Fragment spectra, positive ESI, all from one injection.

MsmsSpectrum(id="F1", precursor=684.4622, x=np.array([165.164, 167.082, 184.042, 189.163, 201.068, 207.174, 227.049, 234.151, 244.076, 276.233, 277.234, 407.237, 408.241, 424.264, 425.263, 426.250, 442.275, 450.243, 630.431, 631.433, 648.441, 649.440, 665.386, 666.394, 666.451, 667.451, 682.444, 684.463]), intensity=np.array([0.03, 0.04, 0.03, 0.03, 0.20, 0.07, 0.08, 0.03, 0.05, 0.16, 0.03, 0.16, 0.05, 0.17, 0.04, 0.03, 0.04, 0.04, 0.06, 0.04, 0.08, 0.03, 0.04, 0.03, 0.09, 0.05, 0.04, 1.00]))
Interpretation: Precursor loses H2O to 666.451, 2 H2O to 648.441, 3 H2O to 630.431. Low-mass fragments fit 165.164 C12H21+. Retention 4.3 min.

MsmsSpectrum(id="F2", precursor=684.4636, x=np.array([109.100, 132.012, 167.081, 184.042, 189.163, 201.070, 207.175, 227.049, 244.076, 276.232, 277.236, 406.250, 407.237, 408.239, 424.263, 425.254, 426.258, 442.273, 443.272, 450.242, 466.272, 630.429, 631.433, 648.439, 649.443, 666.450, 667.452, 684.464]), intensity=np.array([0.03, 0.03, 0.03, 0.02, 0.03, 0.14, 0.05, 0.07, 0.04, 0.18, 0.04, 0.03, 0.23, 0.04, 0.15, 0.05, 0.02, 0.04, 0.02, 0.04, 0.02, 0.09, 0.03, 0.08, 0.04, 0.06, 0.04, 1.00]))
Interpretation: Precursor loses H2O to 666.450, 2 H2O to 648.439, 3 H2O to 630.429. Low-mass fragments fit 109.100 C8H13+. Retention 4.4 min.

MsmsSpectrum(id="F3", precursor=728.3464, x=np.array([97.068, 134.100, 151.080, 182.081, 182.117, 196.091, 222.110, 267.055, 339.250, 473.193, 496.280, 541.227, 555.236, 569.255, 570.258, 571.256, 572.259, 587.273, 588.269, 643.362, 644.352, 652.325, 728.347]), intensity=np.array([0.02, 0.01, 0.01, 0.03, 0.01, 0.01, 0.02, 0.02, 0.02, 0.01, 0.03, 0.01, 0.04, 0.11, 0.03, 0.02, 0.01, 0.03, 0.02, 0.01, 0.02, 0.02, 1.00]), annotation=["", "", "", "C9H12NO3+", "C10H16NO2+", "", "C10H17NNaO3+", "", "", "", "", "", "", "", "", "", "", "", "C36H39NNaO5+", "", "C41H46N3O4+", "", "precursor"])
Interpretation: Tentative composition C41H47N5NaO6+. A better scan would help confirm this. Retention 4.5 min.

MsmsSpectrum(id="F4", precursor=706.3647, x=np.array([114.091, 142.087, 143.089, 156.102, 182.117, 216.102, 256.155, 257.156, 341.208, 342.211, 502.291, 503.295, 706.361]), intensity=np.array([0.26, 0.64, 0.06, 0.05, 0.05, 0.10, 0.36, 0.05, 1.00, 0.18, 0.45, 0.13, 0.07]), annotation=["C6H12NO+", "C7H12NO2+", "", "C8H14NO2+", "C10H16NO2+", "C13H14NO2+", "", "", "C17H29N2O5+", "", "C27H40N3O6+", "", "precursor"])
Interpretation: Tentative composition C41H48N5O6+. Another ion of the same compound would help confirm this. Retention 4.5 min.

MsmsSpectrum(id="F5", precursor=855.5206, x=np.array([297.172, 325.210, 342.246, 442.280, 521.333, 640.416, 676.415, 694.438, 694.570, 695.402, 695.445, 783.461, 784.456, 825.501, 837.507, 852.502, 855.522]), intensity=np.array([0.02, 0.02, 0.02, 0.03, 0.02, 0.02, 0.02, 0.12, 0.02, 0.03, 0.06, 0.05, 0.02, 0.03, 0.02, 0.02, 1.00]), annotation=["", "", "C14H33N5NaO3+", "", "", "", "", "", "", "", "", "", "C40H65N4NaO10+•", "", "C43H70N6NaO9+", "", "precursor"])
Interpretation: Likely formula C43H72N6O10 ([M+Na]+, ion C43H72N6NaO10+). Another ion of the same compound would help confirm this. Retention 4.5 min.

MsmsSpectrum(id="F6", precursor=833.5380, x=np.array([134.096, 182.156, 187.108, 194.120, 200.165, 201.122, 201.167, 228.159, 229.160, 282.181, 296.196, 314.208, 327.227, 328.230, 341.244, 342.247, 396.248, 397.255, 414.262, 509.333, 527.342, 528.348, 606.382, 640.427, 641.430, 642.433, 654.444, 655.446]), intensity=np.array([0.10, 0.06, 0.08, 0.23, 0.57, 0.06, 0.09, 0.97, 0.12, 0.11, 0.05, 0.07, 0.36, 0.06, 0.67, 0.12, 0.35, 0.07, 0.08, 0.14, 0.18, 0.09, 0.07, 1.00, 0.36, 0.10, 0.18, 0.12]), annotation=["C9H12N+", "", "C8H15N2O3+", "", "C11H22NO2+", "C9H17N2O3+", "", "C12H22NO3+", "", "C14H24N3O3+", "C15H26N3O3+", "C15H28N3O4+", "", "", "", "", "C20H34N3O5+", "", "", "", "", "", "", "C32H58N5O8+", "", "", "", ""])
Interpretation: Likely formula C43H72N6O10 ([M+H]+, ion C43H73N6O10+). A better scan would help confirm this. Retention 4.6 min.

MsmsSpectrum(id="F7", precursor=692.3458, x=np.array([114.093, 115.096, 128.072, 142.085, 157.095, 216.102, 217.108, 242.138, 327.192, 328.196, 331.146, 335.203, 341.199, 488.274, 489.276, 490.286, 560.266, 675.362, 689.469, 692.344]), intensity=np.array([0.15, 0.07, 0.10, 0.44, 0.10, 0.13, 0.05, 0.31, 1.00, 0.23, 0.06, 0.05, 0.05, 0.41, 0.20, 0.08, 0.05, 0.06, 0.08, 0.09]), annotation=["", "", "", "", "", "C13H14NO2+", "", "C12H20NO4+", "C16H27N2O5+", "", "", "", "", "", "", "", "", "", "", "precursor"])
Interpretation: Tentative composition C37H50N5O6S+. Another ion of the same compound would help confirm this. Retention 4.6 min.

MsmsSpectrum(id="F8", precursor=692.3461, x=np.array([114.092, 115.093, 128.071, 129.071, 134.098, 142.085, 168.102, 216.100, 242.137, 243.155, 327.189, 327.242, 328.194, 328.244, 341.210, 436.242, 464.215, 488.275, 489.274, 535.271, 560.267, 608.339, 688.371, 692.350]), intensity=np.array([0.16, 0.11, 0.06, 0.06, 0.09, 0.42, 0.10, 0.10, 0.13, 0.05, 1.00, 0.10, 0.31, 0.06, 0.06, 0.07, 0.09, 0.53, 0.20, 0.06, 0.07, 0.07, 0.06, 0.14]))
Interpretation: Low-mass fragments fit 128.071 C6H10NO2+, 114.092 C6H12NO+. Retention 4.6 min.

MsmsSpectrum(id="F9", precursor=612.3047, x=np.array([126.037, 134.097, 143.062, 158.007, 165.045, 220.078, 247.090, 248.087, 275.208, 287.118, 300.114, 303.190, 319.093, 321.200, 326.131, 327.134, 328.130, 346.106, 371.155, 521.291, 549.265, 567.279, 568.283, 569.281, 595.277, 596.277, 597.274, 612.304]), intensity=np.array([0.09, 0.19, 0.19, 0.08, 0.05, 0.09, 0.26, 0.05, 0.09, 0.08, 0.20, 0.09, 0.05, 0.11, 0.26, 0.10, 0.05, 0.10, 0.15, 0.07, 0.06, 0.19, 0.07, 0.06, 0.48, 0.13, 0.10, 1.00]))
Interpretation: Precursor loses NH3 to 595.277. Low-mass fragments fit 134.097 C9H12N+. Retention 4.7 min.

MsmsSpectrum(id="F10", precursor=473.3113, x=np.array([97.028, 107.086, 109.029, 109.100, 123.119, 134.095, 135.115, 137.133, 145.048, 145.069, 167.140, 171.079, 187.120, 219.216, 229.156, 237.221, 238.223, 311.258, 312.261, 420.288, 455.305, 473.310]), intensity=np.array([0.12, 0.06, 0.04, 0.04, 0.06, 0.07, 0.04, 0.04, 0.07, 0.07, 0.04, 0.04, 0.04, 0.07, 0.06, 0.17, 0.08, 0.50, 0.10, 0.05, 0.09, 1.00]), annotation=["C5H5O2+", "C8H11+", "C6H5O2+", "C8H13+", "", "", "", "C10H17+", "C6H9O4+", "", "", "", "", "", "", "C16H29O+", "", "C19H35O3+", "", "", "", "precursor"])
Interpretation: Tentative composition C25H45O8+. Retention 4.7 min.

MsmsSpectrum(id="F11", precursor=692.3488, x=np.array([114.091, 142.087, 143.090, 168.102, 216.103, 242.140, 243.144, 327.192, 328.195, 488.276, 489.281, 490.281, 692.346]), intensity=np.array([0.33, 0.98, 0.07, 0.11, 0.13, 0.75, 0.09, 1.00, 0.19, 0.75, 0.21, 0.05, 0.16]), annotation=["C6H12NO+", "C7H12NO2+", "", "C9H14NO2+", "C13H14NO2+", "", "", "C16H27N2O5+", "", "", "", "", "precursor"])
Interpretation: Likely formula C37H49N5O6S ([M+H]+, ion C37H50N5O6S+). Another ion of the same compound would help confirm this. Retention 4.8 min.

MsmsSpectrum(id="F12", precursor=714.3308, x=np.array([85.006, 140.105, 154.083, 162.092, 164.104, 168.102, 169.104, 182.078, 186.112, 188.055, 208.099, 221.125, 235.146, 267.053, 282.133, 295.163, 323.172, 380.223, 466.198, 471.189, 482.265, 483.264, 535.365, 555.240, 556.242, 557.240, 629.326, 714.331]), intensity=np.array([0.01, 0.01, 0.01, 0.01, 0.02, 0.04, 0.01, 0.04, 0.03, 0.01, 0.01, 0.01, 0.01, 0.02, 0.02, 0.03, 0.01, 0.01, 0.01, 0.01, 0.04, 0.01, 0.01, 0.15, 0.03, 0.01, 0.01, 1.00]), annotation=["", "C6H15NNaO+", "", "C10H12NO+", "", "C9H14NO2+", "", "", "C9H16NO3+", "", "C8H18NO3S+", "", "", "", "", "", "", "", "", "", "", "", "", "", "", "", "", "precursor"])
Interpretation: Likely formula C37H49N5O6S ([M+Na]+, ion C37H49N5NaO6S+). Retention 4.8 min.

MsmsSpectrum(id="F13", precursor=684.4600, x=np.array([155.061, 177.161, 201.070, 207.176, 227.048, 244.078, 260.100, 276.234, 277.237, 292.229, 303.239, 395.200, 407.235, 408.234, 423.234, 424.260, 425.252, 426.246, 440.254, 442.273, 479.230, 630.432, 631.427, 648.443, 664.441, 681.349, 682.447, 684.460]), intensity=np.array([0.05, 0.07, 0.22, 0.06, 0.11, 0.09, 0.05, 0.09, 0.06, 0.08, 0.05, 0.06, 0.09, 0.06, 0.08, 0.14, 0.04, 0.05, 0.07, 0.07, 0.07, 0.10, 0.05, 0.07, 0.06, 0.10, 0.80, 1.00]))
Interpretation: Tentative composition C37H67NO8P+. Retention 4.9 min.

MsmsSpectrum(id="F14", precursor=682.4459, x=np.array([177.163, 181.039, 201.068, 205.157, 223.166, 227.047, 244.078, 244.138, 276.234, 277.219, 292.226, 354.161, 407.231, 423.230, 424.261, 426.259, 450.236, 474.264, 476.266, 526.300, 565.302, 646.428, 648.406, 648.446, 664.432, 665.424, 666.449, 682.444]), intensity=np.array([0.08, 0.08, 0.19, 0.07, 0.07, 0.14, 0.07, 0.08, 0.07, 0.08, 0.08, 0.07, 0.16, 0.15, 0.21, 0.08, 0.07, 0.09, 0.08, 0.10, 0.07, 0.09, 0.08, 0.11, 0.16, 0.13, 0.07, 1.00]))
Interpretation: Precursor loses H2O to 664.432. Retention 4.9 min.

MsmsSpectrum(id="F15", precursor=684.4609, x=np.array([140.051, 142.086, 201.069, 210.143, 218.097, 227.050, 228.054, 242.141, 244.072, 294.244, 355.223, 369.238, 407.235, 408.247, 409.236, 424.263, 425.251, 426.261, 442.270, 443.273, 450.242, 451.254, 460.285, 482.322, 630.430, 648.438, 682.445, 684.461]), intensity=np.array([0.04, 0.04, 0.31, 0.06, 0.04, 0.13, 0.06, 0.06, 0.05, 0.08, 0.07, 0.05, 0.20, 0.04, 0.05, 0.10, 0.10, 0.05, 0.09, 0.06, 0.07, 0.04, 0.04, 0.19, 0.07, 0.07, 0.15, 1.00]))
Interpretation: Precursor loses 2 H2O to 648.438, 3 H2O to 630.430. Retention 4.9 min.

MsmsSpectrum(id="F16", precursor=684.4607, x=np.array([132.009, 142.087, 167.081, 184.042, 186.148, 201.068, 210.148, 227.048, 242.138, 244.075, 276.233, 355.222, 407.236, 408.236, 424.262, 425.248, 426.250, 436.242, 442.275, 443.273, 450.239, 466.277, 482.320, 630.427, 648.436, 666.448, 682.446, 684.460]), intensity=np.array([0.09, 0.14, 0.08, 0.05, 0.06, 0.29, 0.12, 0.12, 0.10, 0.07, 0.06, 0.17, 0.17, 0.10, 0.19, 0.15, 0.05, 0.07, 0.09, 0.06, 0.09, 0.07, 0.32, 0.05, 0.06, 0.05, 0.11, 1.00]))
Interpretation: Precursor loses H2O to 666.448, 2 H2O to 648.436, 3 H2O to 630.427. Low-mass fragments fit 142.087 C7H12NO2+. Retention 5.0 min.

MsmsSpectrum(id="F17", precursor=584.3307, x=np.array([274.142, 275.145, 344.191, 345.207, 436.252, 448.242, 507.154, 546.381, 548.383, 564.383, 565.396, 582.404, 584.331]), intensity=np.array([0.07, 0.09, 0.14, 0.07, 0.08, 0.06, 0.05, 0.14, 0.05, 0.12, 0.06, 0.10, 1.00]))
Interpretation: Tentative composition C30H47N3NaO7+. A better scan would help confirm this. Retention 5.0 min.

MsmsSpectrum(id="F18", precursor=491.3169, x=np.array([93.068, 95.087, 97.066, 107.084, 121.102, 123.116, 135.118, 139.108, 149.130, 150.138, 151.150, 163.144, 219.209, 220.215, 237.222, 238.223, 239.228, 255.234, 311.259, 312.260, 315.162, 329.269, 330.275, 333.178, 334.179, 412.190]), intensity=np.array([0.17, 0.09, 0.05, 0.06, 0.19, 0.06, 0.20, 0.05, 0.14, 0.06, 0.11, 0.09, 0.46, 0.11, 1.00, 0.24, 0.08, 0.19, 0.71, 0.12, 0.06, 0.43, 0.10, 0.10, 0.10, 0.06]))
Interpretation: Low-mass fragments fit 163.144 C7H19N2O2+, 121.102 C9H13+. Retention 5.0 min.

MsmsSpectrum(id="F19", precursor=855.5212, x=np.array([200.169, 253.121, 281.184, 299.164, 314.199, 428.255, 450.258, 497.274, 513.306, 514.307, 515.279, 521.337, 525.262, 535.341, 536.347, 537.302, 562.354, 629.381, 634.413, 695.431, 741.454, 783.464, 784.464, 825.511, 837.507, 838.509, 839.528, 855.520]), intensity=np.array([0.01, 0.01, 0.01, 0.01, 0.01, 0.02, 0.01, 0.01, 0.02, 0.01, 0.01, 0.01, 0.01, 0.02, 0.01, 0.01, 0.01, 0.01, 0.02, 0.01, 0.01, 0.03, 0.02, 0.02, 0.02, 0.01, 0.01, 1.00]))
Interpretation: Precursor loses H2O to 837.507, CH2O to 825.511. Retention 5.1 min.

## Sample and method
Species: Cyanobacteria
MS platform: maXis
Study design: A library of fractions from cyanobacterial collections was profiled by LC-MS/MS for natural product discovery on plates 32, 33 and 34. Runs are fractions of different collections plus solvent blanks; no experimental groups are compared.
Study: Cyanobacteria Plate 32 33 34
Tags: cyanobacterial extracts
